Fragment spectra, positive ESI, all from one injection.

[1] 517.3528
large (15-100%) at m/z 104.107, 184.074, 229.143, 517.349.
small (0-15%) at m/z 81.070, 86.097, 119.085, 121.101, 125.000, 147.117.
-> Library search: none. No formula scored well. Fragments with one fitting formula: 147.117 C11H15+, 121.101 C9H13+, 119.085 C9H11+, 104.107 C5H14NO+, 86.097 C5H12N+, 81.070 C6H9+. Eluted at 294 s.

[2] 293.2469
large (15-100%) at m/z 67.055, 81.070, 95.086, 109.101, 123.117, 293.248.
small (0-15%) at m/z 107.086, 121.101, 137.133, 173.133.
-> Tentatively the lipid FA 18:3 methyl ester (C19H32O2, [M+H]+). Confidence 0.59. Eluted at 290 s.
Assigned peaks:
67.055: C5H7+
81.070: C6H9+
95.086: C7H11+ (loss of C12H22O2)
107.086: C8H11+ (loss of C11H22O2)
109.101: C8H13+ (loss of C11H20O2)
121.101: C9H13+ (loss of C10H20O2)
123.117: C9H15+ (loss of C10H18O2)
137.133: C10H17+ (loss of C9H16O2)
293.248: C19H33O2+ precursor

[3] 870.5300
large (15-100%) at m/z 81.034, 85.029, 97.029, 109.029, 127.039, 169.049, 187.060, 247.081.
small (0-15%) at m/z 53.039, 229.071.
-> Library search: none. No formula scored well. Fragments with one fitting formula: 85.029 C4H5O2+, 81.034 C5H5O+. Eluted at 287 s.

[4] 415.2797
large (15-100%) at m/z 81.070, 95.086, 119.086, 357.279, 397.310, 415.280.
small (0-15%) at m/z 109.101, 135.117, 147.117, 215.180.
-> Likely ChenoDeoxyCholic acid, CC(CCC(=O)O)C1CCC2C3C(O)CC4CC(O)CCC4(C)C3CCC12C or a close isomer (C24H40O4, [M+Na]+). Likely class: Steroids and steroid derivatives. Confidence 0.82. Eluted at 299 s.
Chance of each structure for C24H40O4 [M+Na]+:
Deoxycholic acid, CC(CCC(=O)O)C1CCC2C3CCC4CC(O)CCC4(C)C3CC(O)C12C: 30%
CC(CCC(=O)O)C1CCC2C3CCC4CC(O)CCC4(C)C3C(O)CC12C: 7%
ChenoDeoxyCholic acid, CC(CCC(=O)O)C1CCC2C3C(O)CC4CC(O)CCC4(C)C3CCC12C: 7%
something else: 56%
Assigned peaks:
81.070: C6H9+
95.086: C7H11+
109.101: C8H13+
119.086: C9H11+
135.117: C10H15+
147.117: C11H15+
215.180: C16H23+
357.279: C24H37O2+ (loss of H3NaO2)
415.280: C24H40NaO4+ precursor

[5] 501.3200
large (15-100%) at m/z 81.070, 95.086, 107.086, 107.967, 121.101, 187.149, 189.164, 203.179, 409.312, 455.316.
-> Best ion formula, uncertain: C30H45O6+. Confidence 0.53. Eluted at 297 s.
Assigned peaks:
81.070: C6H9+
95.086: C7H11+
107.086: C8H11+
121.101: C9H13+
187.149: C14H19+
189.164: C14H21+
203.179: C15H23+
409.312: C28H41O2+ (loss of C2H4O4)
455.316: C29H43O4+ (loss of CH2O2)

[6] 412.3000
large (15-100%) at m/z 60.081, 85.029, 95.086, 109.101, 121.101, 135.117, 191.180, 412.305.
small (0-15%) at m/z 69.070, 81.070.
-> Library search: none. Tentative formulas, best first: C22H42N3O2S+ (100% of fragment height). Fragments with one fitting formula: 135.117 C10H15+, 121.101 C9H13+, 109.101 C8H13+, 95.086 C7H11+, 85.029 C4H5O2+, 81.070 C6H9+, 69.070 C5H9+, 60.081 C3H10N+. Eluted at 288 s.

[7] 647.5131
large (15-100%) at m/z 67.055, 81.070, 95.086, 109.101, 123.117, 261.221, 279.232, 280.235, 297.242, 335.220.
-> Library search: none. Tentative formulas, best first: C35H72N2O6P+ (92% of fragment height). Fragments with one fitting formula: 123.117 C9H15+, 109.101 C8H13+, 95.086 C7H11+, 81.070 C6H9+, 67.055 C5H7+. Eluted at 296 s.

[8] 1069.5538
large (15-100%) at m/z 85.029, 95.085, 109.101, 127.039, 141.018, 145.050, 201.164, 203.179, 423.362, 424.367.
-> Likely Soyasaponin bg, CC1=C(O)C(=O)CC(OC2CC(C)(C)CC3C4=CCC5C6(C)CCC(OC7OC(C(=O)O)C(O)C(O)C7OC7OC(CO)C(O)C(O)C7OC7OC(C)C(O)C(O)C7O)C(C)(CO)C6CCC5(C)C4(C)CCC23C)O1 or a close isomer (C54H84O21, [M+H]+). Confidence 0.89. Eluted at 279 s.
Chance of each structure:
Soyasaponin bg, CC1=C(O)C(=O)CC(OC2CC(C)(C)CC3C4=CCC5C6(C)CCC(OC7OC(C(=O)O)C(O)C(O)C7OC7OC(CO)C(O)C(O)C7OC7OC(C)C(O)C(O)C7O)C(C)(CO)C6CCC5(C)C4(C)CCC23C)O1 as [M+H]+: 21%
Primulic acid, CC1OC(OC2C(OC3CCC4(C)C(CCC5(C)C4CC=C4C6CC(C)(C)CCC6(CO)C(O)CC45C)C3(C)C)OC(C(=O)O)C(OC3OC(COC4OC(CO)C(O)C(O)C4O)C(O)C(O)C3O)C2O)C(O)C(O)C1O as [M+H-2H2O]+: 3%
something else: 76%
Assigned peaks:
85.029: C4H5O2+
95.085: C7H11+
109.101: C8H13+
127.039: C6H7O3+
141.018: C6H5O4+
145.050: C6H9O4+
201.164: C15H21+
203.179: C15H23+
423.362: C30H47O+

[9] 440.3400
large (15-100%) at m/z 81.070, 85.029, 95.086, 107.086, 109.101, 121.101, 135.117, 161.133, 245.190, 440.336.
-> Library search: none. No formula scored well. Fragments with one fitting formula: 161.133 C12H17+, 135.117 C10H15+, 121.101 C9H13+, 109.101 C8H13+, 107.086 C8H11+, 95.086 C7H11+, 85.029 C4H5O2+, 81.070 C6H9+. Eluted at 290 s.

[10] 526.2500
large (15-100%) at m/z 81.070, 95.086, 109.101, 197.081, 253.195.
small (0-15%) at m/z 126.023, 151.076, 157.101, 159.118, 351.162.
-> Best ion formula, uncertain: C26H40NO8S+. Confidence 0.74. Eluted at 277 s.
Assigned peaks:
81.070: C6H9+
95.086: C7H11+
109.101: C8H13+
126.023: C2H8NO3S+
151.076: C9H11O2+
157.101: C12H13+
159.118: C12H15+
197.081: C10H13O4+
253.195: C19H25+
351.162: C19H27O4S+ (loss of C7H13NO4)

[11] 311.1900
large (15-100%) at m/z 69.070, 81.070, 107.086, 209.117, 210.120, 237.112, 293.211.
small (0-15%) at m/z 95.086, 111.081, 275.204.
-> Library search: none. No formula scored well. Fragments with one fitting formula: 107.086 C8H11+, 95.086 C7H11+, 81.070 C6H9+, 69.070 C5H9+. Eluted at 276 s.

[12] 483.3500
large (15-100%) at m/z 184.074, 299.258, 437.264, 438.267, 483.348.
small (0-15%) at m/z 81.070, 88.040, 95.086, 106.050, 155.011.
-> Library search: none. No formula scored well. Fragments with one fitting formula: 106.050 C3H8NO3+, 95.086 C7H11+, 88.040 C3H6NO2+, 81.070 C6H9+. Eluted at 298 s.

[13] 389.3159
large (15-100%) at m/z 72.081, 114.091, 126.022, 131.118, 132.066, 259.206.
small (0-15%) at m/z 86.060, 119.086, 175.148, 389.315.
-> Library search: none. Tentative formulas, best first: C24H41N2O2+ (94% of fragment height). The first would be C24H40N2O2 as [M+H]+. Under C24H41N2O2+: main product ions: 259.206 C18H27O+, 175.148 C13H19+, 131.118 C6H15N2O+, 119.086 C9H11+, 114.091 C6H12NO+, 86.060 C4H8NO+, 72.081 C4H10N+. Eluted at 292 s.

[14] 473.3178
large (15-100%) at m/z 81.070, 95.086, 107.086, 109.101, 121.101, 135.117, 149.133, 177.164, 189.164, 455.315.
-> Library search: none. Tentative formulas, best first: C29H46O3P+ (91% of fragment height). Fragments with one fitting formula: 149.133 C11H17+, 135.117 C10H15+, 121.101 C9H13+, 109.101 C8H13+, 107.086 C8H11+, 95.086 C7H11+, 81.070 C6H9+. Eluted at 295 s.

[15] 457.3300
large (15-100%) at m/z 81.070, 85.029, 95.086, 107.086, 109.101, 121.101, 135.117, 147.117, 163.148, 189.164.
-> Best ion formula, uncertain: C29H45O4+. Confidence 0.77. Eluted at 286 s.
Assigned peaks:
81.070: C6H9+
85.029: C4H5O2+
95.086: C7H11+
107.086: C8H11+
109.101: C8H13+
121.101: C9H13+
135.117: C10H15+
147.117: C11H15+
163.148: C12H19+
189.164: C14H21+

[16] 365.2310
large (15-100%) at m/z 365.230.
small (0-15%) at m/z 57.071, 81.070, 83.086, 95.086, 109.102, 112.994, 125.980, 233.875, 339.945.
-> Best ion formula, uncertain: C19H34NaO5+. This scan alone may not settle the call. Eluted at 289 s.

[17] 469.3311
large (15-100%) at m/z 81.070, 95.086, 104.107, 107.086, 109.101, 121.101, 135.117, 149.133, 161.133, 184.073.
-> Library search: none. No formula scored well. Fragments with one fitting formula: 161.133 C12H17+, 149.133 C11H17+, 135.117 C10H15+, 121.101 C9H13+, 109.101 C8H13+, 107.086 C8H11+, 104.107 C5H14NO+, 95.086 C7H11+, 81.070 C6H9+. Eluted at 294 s.

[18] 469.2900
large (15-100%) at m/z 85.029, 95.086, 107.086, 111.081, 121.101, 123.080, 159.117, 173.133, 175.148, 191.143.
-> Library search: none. Tentative formulas, best first: C24H41N2O7+ (100% of fragment height). The first would be C24H40N2O7 as [M+H]+. Under C24H41N2O7+: fragments: 191.143 C13H19O+, 175.148 C13H19+, 173.133 C13H17+, 159.117 C12H15+, 123.080 C8H11O+, 121.101 C9H13+, 111.081 C7H11O+, 107.086 C8H11+, 95.086 C7H11+, 85.029 C4H5O2+. Eluted at 300 s.

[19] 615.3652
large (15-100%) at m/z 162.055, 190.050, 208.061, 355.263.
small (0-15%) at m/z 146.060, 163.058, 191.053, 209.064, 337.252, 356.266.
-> Best ion formula, uncertain: C34H51N2O8+. Likely class: Steroids and steroid derivatives. Confidence 0.65. Eluted at 292 s.
Assigned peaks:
146.060: C9H8NO+
162.055: C9H8NO2+
190.050: C10H8NO3+
208.061: C10H10NO4+
355.263: C24H35O2+

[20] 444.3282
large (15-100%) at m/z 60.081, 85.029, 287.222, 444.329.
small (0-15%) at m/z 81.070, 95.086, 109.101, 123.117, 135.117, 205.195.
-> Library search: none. No formula scored well. Fragments with one fitting formula: 135.117 C10H15+, 123.117 C9H15+, 109.101 C8H13+, 95.086 C7H11+, 85.029 C4H5O2+, 81.070 C6H9+, 60.081 C3H10N+. Eluted at 292 s.

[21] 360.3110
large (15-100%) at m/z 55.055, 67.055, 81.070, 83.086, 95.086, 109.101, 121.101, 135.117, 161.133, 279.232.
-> C20H42NO4+; most likely C20H38O4 as [M+NH4]+. No structure assigned. Confidence 0.84. Eluted at 281 s.
Assigned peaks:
55.055: C4H7+
67.055: C5H7+
81.070: C6H9+
83.086: C6H11+
95.086: C7H11+
109.101: C8H13+
121.101: C9H13+
135.117: C10H15+
161.133: C12H17+ (loss of C8H25NO4)
279.232: C18H31O2+ (loss of C2H11NO2)

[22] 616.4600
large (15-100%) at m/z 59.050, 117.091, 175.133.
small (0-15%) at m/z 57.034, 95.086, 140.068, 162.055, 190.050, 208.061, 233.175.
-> [M+NH4]+ of C30H62O11, probably PPG (10), CC(O)COC(C)COC(C)COC(C)COC(C)COC(C)COC(C)COC(C)COC(C)COC(C)CO. Likely class: Organooxygen compounds. Confidence 0.87. Eluted at 276 s.
Chance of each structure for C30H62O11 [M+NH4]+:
PPG (10), CC(O)COC(C)COC(C)COC(C)COC(C)COC(C)COC(C)COC(C)COC(C)COC(C)CO: 87%
CC(O)COC(C)COC(C)COC(C)COC(C)COCC(C)OCC(C)OCC(C)OCC(C)OCC(C)O: 4%
something else: 9%
Assigned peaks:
57.034: C3H5O+
59.050: C3H7O+
95.086: C7H11+
117.091: C6H13O2+
162.055: C9H8NO2+
175.133: C9H19O3+
190.050: C10H8NO3+
208.061: C10H10NO4+
233.175: C12H25O4+

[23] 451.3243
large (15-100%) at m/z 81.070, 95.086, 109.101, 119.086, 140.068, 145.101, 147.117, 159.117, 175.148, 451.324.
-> Best ion formula, uncertain: C30H43O3+. Confidence 0.78. Eluted at 301 s.
Assigned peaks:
81.070: C6H9+
95.086: C7H11+
109.101: C8H13+
119.086: C9H11+
145.101: C11H13+
147.117: C11H15+
159.117: C12H15+
175.148: C13H19+
451.324: C30H43O3+ precursor

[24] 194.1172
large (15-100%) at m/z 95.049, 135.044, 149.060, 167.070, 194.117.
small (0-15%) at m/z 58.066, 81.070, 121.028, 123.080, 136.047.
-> C11H16NO2+; most likely C11H15NO2 as [M+H]+. No structure assigned. Confidence 0.74. Eluted at 291 s.
Assigned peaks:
58.066: C3H8N+ (loss of C8H8O2)
95.049: C6H7O+ (loss of C5H9NO)
123.080: C8H11O+ (loss of C3H5NO)
135.044: C8H7O2+ (loss of C3H9N)
149.060: C9H9O2+ (loss of C2H7N)
194.117: C11H16NO2+ precursor

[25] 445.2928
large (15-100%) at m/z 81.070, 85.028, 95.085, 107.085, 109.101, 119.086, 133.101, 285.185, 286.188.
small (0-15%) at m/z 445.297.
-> Best ion formula, uncertain: C27H41O5+. This scan alone may not settle the call. Confidence 0.82. Eluted at 280 s.
Assigned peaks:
81.070: C6H9+
85.028: C4H5O2+
95.085: C7H11+
107.085: C8H11+
109.101: C8H13+
119.086: C9H11+
133.101: C10H13+
285.185: C19H25O2+ (loss of C8H16O3)
445.297: C27H41O5+ precursor

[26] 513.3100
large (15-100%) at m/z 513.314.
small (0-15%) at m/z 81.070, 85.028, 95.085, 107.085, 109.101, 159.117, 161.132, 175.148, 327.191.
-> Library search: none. Tentative formulas, best first: C25H45N4O5S+ (96% of fragment height). Fragments with one fitting formula: 161.132 C12H17+, 159.117 C12H15+, 109.101 C8H13+, 107.085 C8H11+, 95.085 C7H11+, 85.028 C4H5O2+, 81.070 C6H9+. Eluted at 276 s.

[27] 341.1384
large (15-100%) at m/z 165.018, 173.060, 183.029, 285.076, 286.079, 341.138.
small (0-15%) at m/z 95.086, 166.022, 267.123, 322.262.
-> Likely 6-Prenylnaringenin, CC(C)=CCc1c(O)cc2c(c1O)C(=O)CC(c1ccc(O)cc1)O2 or a close isomer (C20H20O5, [M+H]+). Likely class: Flavonoids. Confidence 0.87. Eluted at 280 s.
Chance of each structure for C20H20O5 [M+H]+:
8-Prenylnaringenin, CC(C)=CCc1c(O)cc(O)c2c1OC(c1ccc(O)cc1)CC2=O: 30%
6-Prenylnaringenin, CC(C)=CCc1c(O)cc2c(c1O)C(=O)CC(c1ccc(O)cc1)O2: 21%
something else: 49%
Assigned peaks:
95.086: C7H11+
165.018: C8H5O4+ (loss of C12H16O)
173.060: C11H9O2+ (loss of C9H12O3)
183.029: C8H7O5+ (loss of C12H14)
285.076: C16H13O5+ (loss of C4H8)
341.138: C20H21O5+ precursor

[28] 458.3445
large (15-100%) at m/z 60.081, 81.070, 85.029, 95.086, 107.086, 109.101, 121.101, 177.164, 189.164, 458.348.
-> Best ion formula, uncertain: C25H48NO6+. This scan alone may not settle the call. Confidence 0.57. Eluted at 285 s.
Assigned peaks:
60.081: C3H10N+
81.070: C6H9+
85.029: C4H5O2+
95.086: C7H11+
107.086: C8H11+
109.101: C8H13+
121.101: C9H13+
177.164: C13H21+
189.164: C14H21+
458.348: C25H48NO6+ precursor

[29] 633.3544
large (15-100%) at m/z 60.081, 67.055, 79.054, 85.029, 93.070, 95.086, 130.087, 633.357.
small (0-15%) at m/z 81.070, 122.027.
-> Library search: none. No formula scored well. Fragments with one fitting formula: 130.087 C6H12NO2+, 95.086 C7H11+, 93.070 C7H9+, 85.029 C4H5O2+, 81.070 C6H9+, 79.054 C6H7+, 67.055 C5H7+, 60.081 C3H10N+. Eluted at 293 s.

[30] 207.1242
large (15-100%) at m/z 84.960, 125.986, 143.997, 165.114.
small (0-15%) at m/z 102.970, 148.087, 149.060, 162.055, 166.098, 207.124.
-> Best ion formula, uncertain: C10H15N4O+. The call may need more than this one scan. Much of the strong signal is not assigned to this ion. Eluted at 277 s.

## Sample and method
Organism: Mus musculus
Acquired on: Q Exactive
Preparation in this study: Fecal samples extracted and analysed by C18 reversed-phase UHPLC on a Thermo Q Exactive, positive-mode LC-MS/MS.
Medium: regular chow diet
Material: feces
Method: C18 RP UHPLC, Q Exactive, positive mode
Treatment: sleep disruption
Latitude and longitude as deposited: 42.06 N, 87.67 W
Strain: C57BL/6N
Time: day 2 of sleep disruption
Study: ONR MouseStudy
Repository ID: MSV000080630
